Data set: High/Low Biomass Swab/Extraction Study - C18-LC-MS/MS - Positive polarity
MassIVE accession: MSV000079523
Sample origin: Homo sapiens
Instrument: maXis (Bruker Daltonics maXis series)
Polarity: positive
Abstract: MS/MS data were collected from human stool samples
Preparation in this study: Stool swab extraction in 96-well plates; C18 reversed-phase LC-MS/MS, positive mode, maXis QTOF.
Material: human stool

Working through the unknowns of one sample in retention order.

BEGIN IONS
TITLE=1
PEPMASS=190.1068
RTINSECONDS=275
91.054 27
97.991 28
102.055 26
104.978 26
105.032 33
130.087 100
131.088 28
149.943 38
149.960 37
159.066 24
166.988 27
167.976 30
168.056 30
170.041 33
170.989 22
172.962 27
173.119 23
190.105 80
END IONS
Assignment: Precursor loses CH5N to 159.066. By mass alone: 102.055 C4H8NO2+. No formula scored well. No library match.

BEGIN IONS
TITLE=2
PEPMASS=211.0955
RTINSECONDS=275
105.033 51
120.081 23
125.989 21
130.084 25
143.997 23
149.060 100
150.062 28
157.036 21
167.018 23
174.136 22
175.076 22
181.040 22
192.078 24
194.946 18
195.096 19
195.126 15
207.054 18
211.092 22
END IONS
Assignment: By mass alone: 120.081 C8H10N+. Commonly read as 120.081 (phenylalanine immonium), though other structures fit. No formula scored well. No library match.

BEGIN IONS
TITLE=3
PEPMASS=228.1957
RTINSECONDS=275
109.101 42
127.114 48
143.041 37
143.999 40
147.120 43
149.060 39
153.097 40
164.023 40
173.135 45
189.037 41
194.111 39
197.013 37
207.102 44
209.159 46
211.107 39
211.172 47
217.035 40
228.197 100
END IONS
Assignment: Ion formula probably C13H26NO2+. Some main peaks are unassigned, so the spectrum may be mixed.

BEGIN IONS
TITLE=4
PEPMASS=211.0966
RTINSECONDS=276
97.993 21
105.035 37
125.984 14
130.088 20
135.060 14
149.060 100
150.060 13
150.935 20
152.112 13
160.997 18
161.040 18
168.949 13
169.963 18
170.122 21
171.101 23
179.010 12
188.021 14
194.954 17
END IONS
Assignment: Peaks explained: 149.060 C9H9O2+, 105.035 C7H5O+. Ion C11H15O4+, likely [M+H]+ of C11H14O4; structure open. Some main peaks are unassigned, so the spectrum may be mixed.

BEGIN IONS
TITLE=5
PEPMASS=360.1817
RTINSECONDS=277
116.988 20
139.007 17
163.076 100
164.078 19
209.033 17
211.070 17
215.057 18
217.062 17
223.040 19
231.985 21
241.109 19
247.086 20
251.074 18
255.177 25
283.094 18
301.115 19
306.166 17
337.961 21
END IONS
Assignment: Ion formula probably C20H26NO5+. Some main peaks are unassigned, so the spectrum may be mixed.

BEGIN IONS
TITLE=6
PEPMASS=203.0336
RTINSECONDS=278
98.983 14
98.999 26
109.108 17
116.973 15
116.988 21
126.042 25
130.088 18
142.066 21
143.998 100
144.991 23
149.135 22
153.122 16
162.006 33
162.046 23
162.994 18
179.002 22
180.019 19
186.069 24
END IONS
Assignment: Ion formula probably C6H8ClN4O2+.

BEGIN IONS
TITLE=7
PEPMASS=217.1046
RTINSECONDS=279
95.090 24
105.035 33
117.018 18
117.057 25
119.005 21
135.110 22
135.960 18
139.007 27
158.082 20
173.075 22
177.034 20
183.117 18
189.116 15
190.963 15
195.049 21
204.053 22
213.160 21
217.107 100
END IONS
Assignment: Precursor loses H2S to 183.117. No formula scored well. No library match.

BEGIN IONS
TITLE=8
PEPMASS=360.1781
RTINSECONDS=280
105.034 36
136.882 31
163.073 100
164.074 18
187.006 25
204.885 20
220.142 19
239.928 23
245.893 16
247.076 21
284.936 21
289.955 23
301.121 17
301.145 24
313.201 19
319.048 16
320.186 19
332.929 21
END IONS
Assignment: Ion formula probably C20H26NO5+. Another ion of the same compound would help confirm this. Some main peaks are unassigned, so the spectrum may be mixed.

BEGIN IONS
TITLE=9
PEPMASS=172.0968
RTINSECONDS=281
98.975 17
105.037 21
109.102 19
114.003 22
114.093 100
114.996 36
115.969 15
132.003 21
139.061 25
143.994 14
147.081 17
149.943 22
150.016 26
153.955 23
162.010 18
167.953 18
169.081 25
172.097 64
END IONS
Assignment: Ion formula probably C8H14NO3+. Some main peaks are unassigned, so the spectrum may be mixed.

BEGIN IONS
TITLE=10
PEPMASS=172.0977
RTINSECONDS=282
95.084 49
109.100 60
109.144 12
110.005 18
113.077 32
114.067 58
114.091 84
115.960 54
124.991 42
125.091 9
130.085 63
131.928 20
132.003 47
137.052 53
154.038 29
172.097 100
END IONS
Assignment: Ion formula probably C8H14NO3+. This scan alone may not settle the call.

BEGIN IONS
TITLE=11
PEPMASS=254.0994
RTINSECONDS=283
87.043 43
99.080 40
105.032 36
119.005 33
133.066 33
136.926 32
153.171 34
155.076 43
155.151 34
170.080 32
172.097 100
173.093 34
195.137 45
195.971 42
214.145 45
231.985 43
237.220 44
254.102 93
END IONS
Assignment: Ion formula probably C10H17NNaO5+. This scan alone may not settle the call. Some main peaks are unassigned, so the spectrum may be mixed.

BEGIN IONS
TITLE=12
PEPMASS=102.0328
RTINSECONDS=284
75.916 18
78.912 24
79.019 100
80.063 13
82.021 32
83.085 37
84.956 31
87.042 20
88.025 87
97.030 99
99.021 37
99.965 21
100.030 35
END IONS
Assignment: No formula scored well. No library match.

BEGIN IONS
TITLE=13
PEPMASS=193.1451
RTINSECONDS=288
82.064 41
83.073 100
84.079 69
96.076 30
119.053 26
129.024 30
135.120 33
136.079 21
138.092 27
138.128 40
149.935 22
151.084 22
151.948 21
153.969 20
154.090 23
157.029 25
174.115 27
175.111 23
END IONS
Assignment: By mass alone: 138.128 C9H16N+, 84.079 C5H10N+. Commonly read as 84.079 (lysine or pipecolate immonium), though other structures fit. No formula scored well. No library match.

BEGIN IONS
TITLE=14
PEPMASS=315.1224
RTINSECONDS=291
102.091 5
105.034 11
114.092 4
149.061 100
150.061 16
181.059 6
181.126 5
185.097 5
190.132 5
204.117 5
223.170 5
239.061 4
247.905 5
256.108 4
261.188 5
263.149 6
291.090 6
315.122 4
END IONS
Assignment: Ion C18H19O5+, likely [M+H]+ of C18H18O5; structure open. This scan alone may not settle the call.
Ranked candidates for C18H18O5 [M+H]+: Diethylene glycol dibenzoate, O=C(OCCOCCOC(=O)c1ccccc1)c1ccccc1 0.15 | something else 0.85

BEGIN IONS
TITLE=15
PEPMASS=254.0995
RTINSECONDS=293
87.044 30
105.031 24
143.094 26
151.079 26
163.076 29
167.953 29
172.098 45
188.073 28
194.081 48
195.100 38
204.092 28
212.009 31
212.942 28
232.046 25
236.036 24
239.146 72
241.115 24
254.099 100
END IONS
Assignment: By mass alone: 87.044 C4H7O2+. No formula scored well. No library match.

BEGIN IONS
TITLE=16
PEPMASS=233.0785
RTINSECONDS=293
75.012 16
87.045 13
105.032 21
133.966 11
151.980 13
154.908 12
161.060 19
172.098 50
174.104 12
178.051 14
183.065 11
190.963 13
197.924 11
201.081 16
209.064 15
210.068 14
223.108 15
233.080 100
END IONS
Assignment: Ion formula probably C11H14NaO4+. Another ion of the same compound would help confirm this. Some main peaks are unassigned, so the spectrum may be mixed.

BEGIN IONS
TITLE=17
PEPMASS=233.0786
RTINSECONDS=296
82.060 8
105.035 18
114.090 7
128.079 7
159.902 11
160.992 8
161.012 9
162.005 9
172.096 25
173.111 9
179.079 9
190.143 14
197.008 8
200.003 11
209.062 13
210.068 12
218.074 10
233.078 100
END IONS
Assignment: Ion formula probably C11H14NaO4+. Another ion of the same compound would help confirm this.

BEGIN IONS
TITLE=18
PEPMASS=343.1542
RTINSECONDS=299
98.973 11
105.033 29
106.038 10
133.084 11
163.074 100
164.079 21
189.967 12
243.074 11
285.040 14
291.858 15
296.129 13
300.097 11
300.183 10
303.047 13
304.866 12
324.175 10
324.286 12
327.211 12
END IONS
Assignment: [M+H]+ of C20H22O5; probably Di(propylene glycol) dibenzoate, CC(COCC(C)OC(=O)c1ccccc1)OC(=O)c1ccccc1 or a near isomer. Some main peaks are unassigned, so the spectrum may be mixed.

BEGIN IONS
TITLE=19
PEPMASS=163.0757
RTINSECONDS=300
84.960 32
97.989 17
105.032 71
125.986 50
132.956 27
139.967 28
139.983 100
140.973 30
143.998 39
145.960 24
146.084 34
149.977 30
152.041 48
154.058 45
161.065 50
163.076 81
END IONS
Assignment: Ion formula probably C10H11O2+. This scan alone may not settle the call. Some main peaks are unassigned, so the spectrum may be mixed.

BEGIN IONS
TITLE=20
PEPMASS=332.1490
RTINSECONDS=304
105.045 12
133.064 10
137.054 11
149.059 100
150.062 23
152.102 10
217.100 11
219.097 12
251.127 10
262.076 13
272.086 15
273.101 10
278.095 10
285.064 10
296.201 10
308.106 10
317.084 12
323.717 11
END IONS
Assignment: Ion formula probably C18H22NO5+. This scan alone may not settle the call.
Ranked candidates for C18H18O5 [M+NH4]+: Diethylene glycol dibenzoate, O=C(OCCOCCOC(=O)c1ccccc1)c1ccccc1 0.11 | something else 0.89

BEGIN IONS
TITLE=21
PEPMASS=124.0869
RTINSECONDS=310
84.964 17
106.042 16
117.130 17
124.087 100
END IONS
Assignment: Ion formula probably C6H10N3+. This scan alone may not settle the call.

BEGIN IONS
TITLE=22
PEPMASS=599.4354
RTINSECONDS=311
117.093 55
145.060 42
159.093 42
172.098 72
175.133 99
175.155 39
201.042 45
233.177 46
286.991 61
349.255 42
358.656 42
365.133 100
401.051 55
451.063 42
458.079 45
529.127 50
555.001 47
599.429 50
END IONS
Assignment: Ion formula probably C30H63O11+. This scan alone may not settle the call. Some main peaks are unassigned, so the spectrum may be mixed.

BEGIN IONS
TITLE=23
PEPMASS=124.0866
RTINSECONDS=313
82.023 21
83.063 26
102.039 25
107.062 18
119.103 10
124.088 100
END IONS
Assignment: Ion formula probably C6H10N3+. This scan alone may not settle the call.

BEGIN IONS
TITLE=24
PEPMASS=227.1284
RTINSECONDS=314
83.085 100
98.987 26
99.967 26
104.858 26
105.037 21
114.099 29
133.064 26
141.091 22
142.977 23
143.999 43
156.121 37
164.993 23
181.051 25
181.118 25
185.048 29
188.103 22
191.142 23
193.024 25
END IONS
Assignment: Peaks explained: 141.091 C8H13O2+, 133.064 C9H9O+, 83.085 C6H11+. Ion formula probably C12H19O4+. Some main peaks are unassigned, so the spectrum may be mixed.

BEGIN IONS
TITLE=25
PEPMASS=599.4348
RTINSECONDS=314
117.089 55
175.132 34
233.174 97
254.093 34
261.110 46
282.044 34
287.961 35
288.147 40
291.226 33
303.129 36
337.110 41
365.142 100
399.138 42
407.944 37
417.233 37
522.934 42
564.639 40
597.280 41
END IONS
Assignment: Ion formula probably C30H63O11+. This scan alone may not settle the call. Some main peaks are unassigned, so the spectrum may be mixed.
